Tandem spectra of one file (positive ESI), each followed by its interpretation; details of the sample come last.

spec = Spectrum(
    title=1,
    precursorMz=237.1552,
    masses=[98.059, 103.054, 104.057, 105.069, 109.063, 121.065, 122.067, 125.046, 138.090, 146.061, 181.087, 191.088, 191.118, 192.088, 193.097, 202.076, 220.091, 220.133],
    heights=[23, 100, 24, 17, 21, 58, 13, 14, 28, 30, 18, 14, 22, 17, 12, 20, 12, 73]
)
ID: Not annotated. RT = 125 s

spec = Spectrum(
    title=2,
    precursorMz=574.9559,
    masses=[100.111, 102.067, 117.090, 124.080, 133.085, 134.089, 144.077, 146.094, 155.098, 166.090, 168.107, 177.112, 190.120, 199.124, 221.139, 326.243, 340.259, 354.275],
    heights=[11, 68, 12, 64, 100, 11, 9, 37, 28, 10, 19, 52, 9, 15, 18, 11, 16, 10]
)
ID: Low-mass fragments fit 100.111 C6H14N+. RT = 489 s

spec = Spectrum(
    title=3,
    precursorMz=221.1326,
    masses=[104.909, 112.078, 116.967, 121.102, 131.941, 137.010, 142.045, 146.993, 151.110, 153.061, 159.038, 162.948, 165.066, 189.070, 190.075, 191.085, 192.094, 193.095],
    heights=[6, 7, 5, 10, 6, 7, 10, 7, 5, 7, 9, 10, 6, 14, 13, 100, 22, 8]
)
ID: Ranked ion formulas (unconfirmed): C17H17+ (28% of fragment height). RT = 685 s

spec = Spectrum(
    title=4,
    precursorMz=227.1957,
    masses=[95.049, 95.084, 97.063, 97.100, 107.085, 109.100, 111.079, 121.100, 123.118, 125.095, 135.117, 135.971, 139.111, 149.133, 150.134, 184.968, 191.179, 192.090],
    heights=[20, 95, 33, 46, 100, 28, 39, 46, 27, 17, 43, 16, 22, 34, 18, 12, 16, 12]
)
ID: No annotation. RT = 635 s

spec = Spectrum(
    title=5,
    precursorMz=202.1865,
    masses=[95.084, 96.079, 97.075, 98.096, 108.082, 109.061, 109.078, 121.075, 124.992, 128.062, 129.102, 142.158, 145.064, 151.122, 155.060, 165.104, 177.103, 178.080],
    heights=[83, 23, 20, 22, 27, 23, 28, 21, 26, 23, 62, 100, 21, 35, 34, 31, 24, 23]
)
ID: Unassigned. RT = 371 s

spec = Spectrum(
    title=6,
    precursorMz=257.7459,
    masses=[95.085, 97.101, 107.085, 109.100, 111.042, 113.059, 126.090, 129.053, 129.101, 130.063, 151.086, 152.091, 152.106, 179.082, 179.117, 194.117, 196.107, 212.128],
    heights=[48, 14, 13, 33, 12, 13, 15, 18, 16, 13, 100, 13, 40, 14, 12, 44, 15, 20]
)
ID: Unassigned. RT = 317 s

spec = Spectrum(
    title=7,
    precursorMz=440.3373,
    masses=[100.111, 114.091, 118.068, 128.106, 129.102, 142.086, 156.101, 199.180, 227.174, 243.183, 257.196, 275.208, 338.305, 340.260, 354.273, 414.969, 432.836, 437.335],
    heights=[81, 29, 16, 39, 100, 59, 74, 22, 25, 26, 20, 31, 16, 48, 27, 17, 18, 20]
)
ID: Low-mass fragments fit 100.111 C6H14N+. RT = 409 s

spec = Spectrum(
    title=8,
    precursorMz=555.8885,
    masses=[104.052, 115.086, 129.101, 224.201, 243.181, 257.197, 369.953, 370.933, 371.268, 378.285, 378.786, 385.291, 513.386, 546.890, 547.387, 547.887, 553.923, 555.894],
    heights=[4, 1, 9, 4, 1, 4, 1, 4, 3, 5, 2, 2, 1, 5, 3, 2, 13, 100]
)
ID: Low-mass fragments fit 115.086 C5H11N2O+. RT = 326 s

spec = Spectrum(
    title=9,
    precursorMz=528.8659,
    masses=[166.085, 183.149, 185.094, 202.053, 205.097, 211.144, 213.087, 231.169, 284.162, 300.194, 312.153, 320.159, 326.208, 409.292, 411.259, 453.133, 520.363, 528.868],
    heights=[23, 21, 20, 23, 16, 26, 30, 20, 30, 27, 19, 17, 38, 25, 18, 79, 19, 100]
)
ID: No annotation. RT = 275 s

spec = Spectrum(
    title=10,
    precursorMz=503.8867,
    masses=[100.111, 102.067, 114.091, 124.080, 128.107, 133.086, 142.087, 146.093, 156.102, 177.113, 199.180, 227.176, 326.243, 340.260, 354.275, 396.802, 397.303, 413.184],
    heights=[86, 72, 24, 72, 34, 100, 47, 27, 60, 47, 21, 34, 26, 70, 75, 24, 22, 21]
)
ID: Low-mass fragments fit 142.087 C7H12NO2+, 100.111 C6H14N+. RT = 447 s

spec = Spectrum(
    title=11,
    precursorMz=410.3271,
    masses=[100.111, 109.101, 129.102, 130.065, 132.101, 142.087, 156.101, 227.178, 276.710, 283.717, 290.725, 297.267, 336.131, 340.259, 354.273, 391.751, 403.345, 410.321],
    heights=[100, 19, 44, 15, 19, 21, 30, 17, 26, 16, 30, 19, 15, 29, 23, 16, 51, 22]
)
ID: Low-mass fragments fit 142.087 C7H12NO2+, 100.111 C6H14N+. RT = 482 s

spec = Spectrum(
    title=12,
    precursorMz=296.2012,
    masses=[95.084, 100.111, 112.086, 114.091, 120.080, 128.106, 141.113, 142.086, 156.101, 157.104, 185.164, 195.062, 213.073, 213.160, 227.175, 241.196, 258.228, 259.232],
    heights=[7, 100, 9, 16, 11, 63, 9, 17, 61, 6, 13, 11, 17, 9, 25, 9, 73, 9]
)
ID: Low-mass fragments fit 100.111 C6H14N+. RT = 311 s

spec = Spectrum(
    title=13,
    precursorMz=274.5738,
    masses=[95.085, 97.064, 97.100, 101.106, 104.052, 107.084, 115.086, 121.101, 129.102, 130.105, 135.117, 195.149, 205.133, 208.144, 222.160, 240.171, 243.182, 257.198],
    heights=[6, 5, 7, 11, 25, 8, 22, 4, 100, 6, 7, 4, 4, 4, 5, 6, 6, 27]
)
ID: Unknown. RT = 345 s

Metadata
Species: Photorhabdus or Xenorhabdus
MS platform: impact
Preparation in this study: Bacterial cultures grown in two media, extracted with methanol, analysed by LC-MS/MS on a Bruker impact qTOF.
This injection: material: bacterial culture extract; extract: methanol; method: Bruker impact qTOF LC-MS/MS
Dataset: PhotoXeno Thai screen
Accession: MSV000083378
